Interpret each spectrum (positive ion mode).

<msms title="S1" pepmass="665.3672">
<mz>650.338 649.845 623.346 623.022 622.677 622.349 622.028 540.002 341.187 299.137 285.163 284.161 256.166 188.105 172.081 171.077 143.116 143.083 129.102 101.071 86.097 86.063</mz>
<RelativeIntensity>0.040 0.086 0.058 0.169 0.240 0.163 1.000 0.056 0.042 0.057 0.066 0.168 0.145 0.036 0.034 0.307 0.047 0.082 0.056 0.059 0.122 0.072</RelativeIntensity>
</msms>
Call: By mass alone: 171.077 C7H11N2O3+, 101.071 C4H9N2O+, 86.097 C5H12N+. Eluted at 4.0 min.

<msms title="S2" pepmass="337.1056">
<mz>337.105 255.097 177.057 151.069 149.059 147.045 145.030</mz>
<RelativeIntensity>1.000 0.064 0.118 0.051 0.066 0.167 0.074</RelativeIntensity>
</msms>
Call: The ion is C18H18NaO5+. This ion alone may not settle the call. Eluted at 6.5 min.

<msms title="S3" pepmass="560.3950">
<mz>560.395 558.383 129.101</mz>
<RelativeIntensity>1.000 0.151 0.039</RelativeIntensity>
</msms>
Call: Tentative composition C33H54NO6+. This ion alone may not settle the call. Eluted at 4.7 min.

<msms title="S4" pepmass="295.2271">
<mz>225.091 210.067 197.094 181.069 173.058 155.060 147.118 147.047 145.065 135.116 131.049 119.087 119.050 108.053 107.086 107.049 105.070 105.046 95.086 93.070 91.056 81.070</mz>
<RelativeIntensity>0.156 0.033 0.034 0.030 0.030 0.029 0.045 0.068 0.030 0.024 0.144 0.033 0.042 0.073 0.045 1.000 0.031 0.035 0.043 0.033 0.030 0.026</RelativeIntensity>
<ann>"" "" "" "" "" "" "" "" "" "" "C9H7O+" "" "C8H7O+" "" "C8H11+" "C7H7O+" "" "" "C7H11+" "" "" ""</ann>
</msms>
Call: Ion C18H31O3+, likely [M+H]+ of C18H30O3; structure open. Confidence 0.81. Eluted at 5.5 min.
Candidates for C18H30O3 [M+H]+, with the chance of each: NP-40, CC(C)(C)CC(C)(C)c1ccc(OCCOCCO)cc1: 0.27; other: 0.73

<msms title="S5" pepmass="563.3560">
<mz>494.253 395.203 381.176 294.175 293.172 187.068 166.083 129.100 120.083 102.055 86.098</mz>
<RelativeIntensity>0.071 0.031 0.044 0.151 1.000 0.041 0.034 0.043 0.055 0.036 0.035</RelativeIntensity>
<ann>"" "" "" "" "C15H26NaO4+" "" "" "" "" "" ""</ann>
</msms>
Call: Tentative composition C30H52NaO8+. Confidence 0.79. Eluted at 3.6 min.

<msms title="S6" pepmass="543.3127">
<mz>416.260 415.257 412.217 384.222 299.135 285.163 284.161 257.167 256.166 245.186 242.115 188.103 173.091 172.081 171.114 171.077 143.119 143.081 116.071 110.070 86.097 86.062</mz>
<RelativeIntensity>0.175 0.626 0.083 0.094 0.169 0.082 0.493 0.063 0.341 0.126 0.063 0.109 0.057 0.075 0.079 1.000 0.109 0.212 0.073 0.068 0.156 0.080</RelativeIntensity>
<ann>"" "C19H35N4O6+" "" "" "C12H19N4O5+" "" "C13H22N3O4+" "" "C12H22N3O3+" "C12H25N2O3+" "C10H16N3O4+" "C7H14N3O3+" "" "" "C8H15N2O2+" "C7H11N2O3+" "C7H15N2O+" "C6H11N2O2+" "C5H10NO2+" "" "C5H12N+" ""</ann>
</msms>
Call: Ion C24H43N6O8+, likely [M+H]+ of C24H42N6O8; structure open. Confidence 0.87. Eluted at 3.6 min.

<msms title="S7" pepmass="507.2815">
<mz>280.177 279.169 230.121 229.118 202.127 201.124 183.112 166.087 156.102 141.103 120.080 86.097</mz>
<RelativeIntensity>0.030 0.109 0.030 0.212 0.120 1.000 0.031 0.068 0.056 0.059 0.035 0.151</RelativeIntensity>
<ann>"" "" "" "C10H17N2O4+" "" "C9H17N2O3+" "" "C9H12NO2+" "C8H14NO2+" "C7H13N2O+" "" "C5H12N+"</ann>
</msms>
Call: [M+H]+ of C25H38N4O7; a weak lead is CC(C)CC(NC(=O)C(NC(=O)C(N)CCC(=O)O)C(C)C)C(=O)NC(Cc1ccccc1)C(=O)O or something close to it. Confidence 0.53. Eluted at 4.3 min.

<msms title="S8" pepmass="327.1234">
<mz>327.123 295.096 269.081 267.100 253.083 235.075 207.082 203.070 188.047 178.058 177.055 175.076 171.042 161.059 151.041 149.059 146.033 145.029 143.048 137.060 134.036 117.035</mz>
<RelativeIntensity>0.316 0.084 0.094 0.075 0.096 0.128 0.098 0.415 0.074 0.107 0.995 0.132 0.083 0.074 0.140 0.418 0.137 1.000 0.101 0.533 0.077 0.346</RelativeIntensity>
<ann>"C19H19O5+ precursor" "C18H15O4+ loss of CH4O" "C16H13O4+ loss of C3H6O" "" "" "C16H11O2+ loss of C3H8O3" "C15H11O+" "C12H11O3+" "" "" "C10H9O3+" "C11H11O2+" "" "" "" "C9H9O2+" "" "C9H5O2+" "" "C8H9O2+" "" ""</ann>
</msms>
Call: Tentatively 1,5-Bis(4-hydroxy-3-methoxyphenyl)-1,4-pentadien-3-one, COc1cc(C=CC(=O)C=Cc2ccc(O)c(OC)c2)ccc1O (C19H18O5, [M+H]+). Class: Cinnamic acids and derivatives. Confidence 0.58. Eluted at 5.3 min.
Candidates for C19H18O5 [M+H]+, with the chance of each: 1,5-Bis(4-hydroxy-3-methoxyphenyl)-1,4-pentadien-3-one, COc1cc(C=CC(=O)C=Cc2ccc(O)c(OC)c2)ccc1O: 0.58; 1,5-bis(2-hydroxy-5-methoxyphenyl)penta-1,4-dien-3-one, COc1ccc(O)c(C=CC(=O)C=Cc2cc(OC)ccc2O)c1: 0.09; other: 0.33

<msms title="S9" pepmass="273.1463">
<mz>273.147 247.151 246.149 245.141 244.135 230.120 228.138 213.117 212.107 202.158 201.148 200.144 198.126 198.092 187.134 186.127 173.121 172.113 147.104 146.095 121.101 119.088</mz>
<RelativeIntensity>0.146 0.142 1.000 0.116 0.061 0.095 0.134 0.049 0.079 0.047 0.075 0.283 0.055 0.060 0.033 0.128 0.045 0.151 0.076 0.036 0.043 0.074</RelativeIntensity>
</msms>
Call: The ion is C15H22NaO3+. This ion alone may not settle the call. Some main peaks are unassigned, so the spectrum may be mixed. Eluted at 4.8 min.

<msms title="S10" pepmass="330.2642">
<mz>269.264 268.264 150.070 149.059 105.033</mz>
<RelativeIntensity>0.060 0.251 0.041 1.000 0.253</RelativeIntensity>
<ann>"" "C17H34NO+ loss of CH2O3" "" "C9H9O2+" "C7H5O+"</ann>
</msms>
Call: Ion C18H36NO4+, likely [M+H]+ of C18H35NO4; structure open. Confidence 0.70. Eluted at 6.5 min.

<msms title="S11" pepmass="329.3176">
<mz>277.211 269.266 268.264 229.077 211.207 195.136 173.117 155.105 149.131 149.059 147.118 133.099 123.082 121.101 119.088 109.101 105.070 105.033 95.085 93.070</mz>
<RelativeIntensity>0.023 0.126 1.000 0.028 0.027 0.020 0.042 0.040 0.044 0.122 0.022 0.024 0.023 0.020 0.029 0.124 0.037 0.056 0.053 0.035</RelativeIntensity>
<ann>"" "" "C17H34NO+ loss of C2H7NO" "" "" "" "" "" "" "" "" "" "" "" "" "C8H13+" "" "" "C7H11+" ""</ann>
</msms>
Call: [M+H]+ of C19H40N2O2; a weak lead is N,N-dimethyl-3-(tetradecanoylamino)propan-1-amine oxide, CCCCCCCCCCCCCC(=O)NCCC[N+](C)(C)[O-] or something close to it. Confidence 0.69. Eluted at 6.5 min.
Candidates for C19H40N2O2 [M+H]+, with the chance of each: N,N-dimethyl-3-(tetradecanoylamino)propan-1-amine oxide, CCCCCCCCCCCCCC(=O)NCCC[N+](C)(C)[O-]: 0.69; other: 0.31

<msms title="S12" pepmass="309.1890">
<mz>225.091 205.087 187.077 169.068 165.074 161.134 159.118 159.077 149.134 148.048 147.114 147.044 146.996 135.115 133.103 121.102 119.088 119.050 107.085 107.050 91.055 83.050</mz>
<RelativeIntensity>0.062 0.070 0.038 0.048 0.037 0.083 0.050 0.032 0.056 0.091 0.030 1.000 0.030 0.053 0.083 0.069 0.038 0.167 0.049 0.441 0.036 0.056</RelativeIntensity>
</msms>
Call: By mass alone: 149.134 C11H17+, 121.102 C9H13+, 107.050 C7H7O+. Ranked ion formulas (unconfirmed): C18H29O2S+, score 0.14. Eluted at 5.9 min.

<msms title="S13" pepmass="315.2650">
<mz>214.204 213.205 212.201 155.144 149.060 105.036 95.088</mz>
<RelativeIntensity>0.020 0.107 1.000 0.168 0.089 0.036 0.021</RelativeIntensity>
<ann>"" "" "C13H26NO+" "C10H19O+" "C9H9O2+" "" ""</ann>
</msms>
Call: Tentatively 2-[3-(decanoylamino)propyl-dimethylazaniumyl]acetate, CCCCCCCCCC(=O)NCCC[N+](C)(C)CC(=O)[O-] (C17H34N2O3, [M+H]+). Confidence 0.53. Eluted at 5.0 min.
Candidates for C17H34N2O3 [M+H]+, with the chance of each: 2-[3-(decanoylamino)propyl-dimethylazaniumyl]acetate, CCCCCCCCCC(=O)NCCC[N+](C)(C)CC(=O)[O-]: 0.53; other: 0.47

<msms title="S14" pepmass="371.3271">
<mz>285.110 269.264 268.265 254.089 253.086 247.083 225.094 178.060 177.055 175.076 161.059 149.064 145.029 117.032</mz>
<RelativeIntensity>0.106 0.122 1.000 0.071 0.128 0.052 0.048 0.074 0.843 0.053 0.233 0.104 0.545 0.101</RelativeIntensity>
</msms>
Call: Tentative composition C21H43N2O3+. This scan alone may not settle the call. Eluted at 6.4 min.

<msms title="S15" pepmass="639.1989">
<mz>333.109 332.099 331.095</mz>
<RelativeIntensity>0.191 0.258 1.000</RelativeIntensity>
<ann>"C19H18NaO4+" "" ""</ann>
</msms>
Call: Likely Bisdemethoxycurcumin, O=C(C=Cc1ccc(O)cc1)CC(=O)C=Cc1ccc(O)cc1 (C19H16O4, [2M+Na]+). Class: Diarylheptanoids. This ion alone may not settle the call. Confidence 0.84. Eluted at 5.0 min.

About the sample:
Source given for the study: food metagenome
Mass spectrometer: maXis
Study design: A broad survey of food and beverage samples (plant, animal, fungal, complex foods and drinks) profiled by untargeted LC-MS/MS after a standard ethanol extraction. The design is a reference catalogue of many food types rather than a controlled intervention.
This injection: setting: solid material, frozen; method: C18 reverse phase UHPLC, ESI positive, Bruker maXis impact HD; food category: food_source_complex; extract: ethanol-water (19:1); material: Chicken_or_turkey_broth_bouillon_or_consomme
Dataset: GFOP - Food - Beverage - Data set 1
Repository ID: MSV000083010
